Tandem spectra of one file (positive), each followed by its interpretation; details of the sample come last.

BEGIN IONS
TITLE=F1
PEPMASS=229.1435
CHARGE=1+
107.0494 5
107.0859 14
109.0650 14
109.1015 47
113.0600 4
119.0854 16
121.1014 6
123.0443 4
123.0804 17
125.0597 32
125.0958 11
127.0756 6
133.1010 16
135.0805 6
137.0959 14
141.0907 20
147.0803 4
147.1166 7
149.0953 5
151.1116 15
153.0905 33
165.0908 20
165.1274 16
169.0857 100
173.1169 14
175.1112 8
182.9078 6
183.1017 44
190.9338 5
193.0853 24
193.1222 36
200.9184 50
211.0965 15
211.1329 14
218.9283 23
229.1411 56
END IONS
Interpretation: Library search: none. No formula scored well. Fragments with one fitting formula: 141.0907 C8H13O2+, 125.0597 C7H9O2+, 109.1015 C8H13+. RT 1.9 min.

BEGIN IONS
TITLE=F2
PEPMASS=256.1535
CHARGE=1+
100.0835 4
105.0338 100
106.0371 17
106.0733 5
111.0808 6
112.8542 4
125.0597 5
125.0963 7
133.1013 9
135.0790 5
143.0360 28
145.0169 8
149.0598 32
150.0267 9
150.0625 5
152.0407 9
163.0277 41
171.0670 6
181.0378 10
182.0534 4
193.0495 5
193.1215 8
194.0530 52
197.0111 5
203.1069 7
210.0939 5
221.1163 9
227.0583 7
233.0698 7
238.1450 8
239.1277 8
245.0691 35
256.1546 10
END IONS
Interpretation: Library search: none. No formula scored well. Fragments with one fitting formula: 133.1013 C10H13+, 125.0963 C8H13O+, 111.0808 C7H11O+. RT 2.5 min.

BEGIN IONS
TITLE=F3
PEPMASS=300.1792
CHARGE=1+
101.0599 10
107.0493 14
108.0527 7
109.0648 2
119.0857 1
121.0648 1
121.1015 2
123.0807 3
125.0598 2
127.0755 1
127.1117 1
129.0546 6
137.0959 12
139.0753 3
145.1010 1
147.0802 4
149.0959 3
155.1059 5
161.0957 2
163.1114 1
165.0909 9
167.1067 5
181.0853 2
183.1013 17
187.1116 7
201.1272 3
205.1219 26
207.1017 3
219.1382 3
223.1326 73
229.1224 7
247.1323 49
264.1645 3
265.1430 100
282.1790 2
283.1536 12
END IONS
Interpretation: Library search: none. No formula scored well. Fragments with one fitting formula: 137.0959 C9H13O+, 107.0493 C7H7O+, 101.0599 C5H9O2+. RT 2.9 min.

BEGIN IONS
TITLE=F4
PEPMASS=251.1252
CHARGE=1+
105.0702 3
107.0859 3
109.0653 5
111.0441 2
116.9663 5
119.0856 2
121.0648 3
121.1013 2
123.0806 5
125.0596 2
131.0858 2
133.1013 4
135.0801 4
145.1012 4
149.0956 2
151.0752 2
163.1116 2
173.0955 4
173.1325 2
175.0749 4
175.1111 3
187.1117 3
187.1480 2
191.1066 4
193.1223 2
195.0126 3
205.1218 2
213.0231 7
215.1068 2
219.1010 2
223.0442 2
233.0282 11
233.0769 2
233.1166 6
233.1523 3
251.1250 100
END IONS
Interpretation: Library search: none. No formula scored well. Fragments with one fitting formula: 123.0806 C8H11O+, 109.0653 C7H9O+, 107.0859 C8H11+. RT 2.3 min.

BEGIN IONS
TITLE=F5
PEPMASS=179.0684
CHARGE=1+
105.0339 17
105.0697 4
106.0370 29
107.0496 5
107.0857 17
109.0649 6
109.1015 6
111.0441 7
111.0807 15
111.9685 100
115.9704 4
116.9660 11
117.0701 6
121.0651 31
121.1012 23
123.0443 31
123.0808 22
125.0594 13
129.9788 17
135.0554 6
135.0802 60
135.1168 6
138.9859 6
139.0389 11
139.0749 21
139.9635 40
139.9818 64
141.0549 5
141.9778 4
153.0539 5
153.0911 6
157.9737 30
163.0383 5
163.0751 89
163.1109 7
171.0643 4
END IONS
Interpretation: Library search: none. No formula scored well. Fragments with one fitting formula: 135.0802 C9H11O+, 123.0808 C8H11O+, 123.0443 C7H7O2+. RT 0.6 min.

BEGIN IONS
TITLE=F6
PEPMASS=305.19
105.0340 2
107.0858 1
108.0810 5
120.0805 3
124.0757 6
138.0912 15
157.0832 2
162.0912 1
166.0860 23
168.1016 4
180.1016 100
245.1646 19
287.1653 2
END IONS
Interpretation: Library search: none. No formula scored well. RT 2.9 min.

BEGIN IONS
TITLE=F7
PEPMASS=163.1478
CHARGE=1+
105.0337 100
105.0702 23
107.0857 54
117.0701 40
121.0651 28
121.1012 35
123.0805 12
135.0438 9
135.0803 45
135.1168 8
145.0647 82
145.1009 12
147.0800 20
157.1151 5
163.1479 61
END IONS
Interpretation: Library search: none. No formula scored well. Fragments with one fitting formula: 135.1168 C10H15+, 107.0857 C8H11+, 105.0702 C8H9+. RT 0.3 min.

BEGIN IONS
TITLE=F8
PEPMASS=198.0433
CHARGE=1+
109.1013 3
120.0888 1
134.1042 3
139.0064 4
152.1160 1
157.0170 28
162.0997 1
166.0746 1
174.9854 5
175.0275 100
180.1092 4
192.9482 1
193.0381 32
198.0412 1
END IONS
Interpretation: Reads as metal adduct ion. (p = 0.65). RT 2.2 min.

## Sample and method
The study covers: Homo sapiens, Felis catus
MS platform: qExactive
Method: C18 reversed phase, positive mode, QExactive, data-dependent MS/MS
Extract: 70% methanol swab extract
Data set: Fermentation Festival Samples GNPS
Tags: Fermentation
Accession: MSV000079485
